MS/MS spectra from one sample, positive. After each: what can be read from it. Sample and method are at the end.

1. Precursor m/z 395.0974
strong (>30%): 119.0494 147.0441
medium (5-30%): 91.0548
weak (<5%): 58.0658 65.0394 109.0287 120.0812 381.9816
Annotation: Peaks explained: 147.0441 C9H7O2+, 119.0494 C8H7O+, 91.0548 C7H7+. Tentative composition C18H19O10+. Energy setting: 27.5.

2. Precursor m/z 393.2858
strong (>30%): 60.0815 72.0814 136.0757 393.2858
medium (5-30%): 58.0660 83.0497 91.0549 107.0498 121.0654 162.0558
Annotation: Fragments: 72.0814 C4H10N+, 60.0815 C3H10N+. Ion C21H37N4O3+, likely [M+H]+ of C21H36N4O3; structure open. Energy setting: 27.5.
Candidates for C21H36N4O3 [M+H]+, with the chance of each: CCCC(=O)NC(Cc1ccc(O)cc1)C(=O)NCCCCCNCCCN 15%; other 85%

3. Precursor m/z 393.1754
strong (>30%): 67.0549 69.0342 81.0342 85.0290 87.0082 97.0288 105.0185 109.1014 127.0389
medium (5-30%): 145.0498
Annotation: Peaks explained: 105.0185 C3H5O4+, 85.0290 C4H5O2+, 69.0342 C4H5O+. Ion C17H29O10+, likely [M+H]+ of C17H28O10; structure open. Energy setting: 27.5.

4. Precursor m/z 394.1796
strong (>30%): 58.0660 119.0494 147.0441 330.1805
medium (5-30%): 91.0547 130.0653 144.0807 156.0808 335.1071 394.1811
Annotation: Neutral losses: C3H9N to 335.1071. Low-mass fragments fit 156.0808 C11H10N+, 144.0807 C10H10N+, 130.0653 C9H8N+. Possible markers: 130.0653 (indole methylene). No formula scored well. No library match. Energy setting: 27.5.

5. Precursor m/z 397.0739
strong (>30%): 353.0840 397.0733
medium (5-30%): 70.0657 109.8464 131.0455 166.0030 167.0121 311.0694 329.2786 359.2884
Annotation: Neutral losses: CO2 to 353.0840. Low-mass fragments fit 70.0657 C4H8N+. Possible markers: 70.0657 (proline immonium). No formula scored well. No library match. Energy setting: 27.5.

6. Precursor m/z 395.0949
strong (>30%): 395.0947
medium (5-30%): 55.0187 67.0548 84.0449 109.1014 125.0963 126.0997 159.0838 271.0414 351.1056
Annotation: Neutral losses: CO2 to 351.1056. Low-mass fragments fit 125.0963 C8H13O+, 84.0449 C4H6NO+, 67.0548 C5H7+. Possible markers: 84.0449 (glutamate or glutamine fragment). No formula scored well. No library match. Energy setting: 27.5.

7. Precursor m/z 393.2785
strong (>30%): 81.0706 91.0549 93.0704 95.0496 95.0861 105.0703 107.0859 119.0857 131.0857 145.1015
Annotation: Ion C27H37O2+, likely [M+H]+ of C27H36O2; structure open. Likely class: Prenol lipids. Energy setting: 27.5.
Candidates for C27H36O2 [M+H]+, with the chance of each: 3-hydroxy-10'-apo-alpha-carotenal, CC(C=CC=O)=CC=CC=C(C)C=CC=C(C)C=CC1C(C)=CC(O)CC1(C)C 37%; other 63%

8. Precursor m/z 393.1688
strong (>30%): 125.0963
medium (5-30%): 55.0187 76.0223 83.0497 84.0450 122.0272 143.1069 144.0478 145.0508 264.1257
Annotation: Tentative composition C16H29N2O7S+. Energy setting: 27.5.

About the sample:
Species named by the depositors: Physcomitrium patens
Mass spectrometer: Q Exactive
Project: Reference metabolome of Physcomitrium patens, several tissues, redundant spectra removed
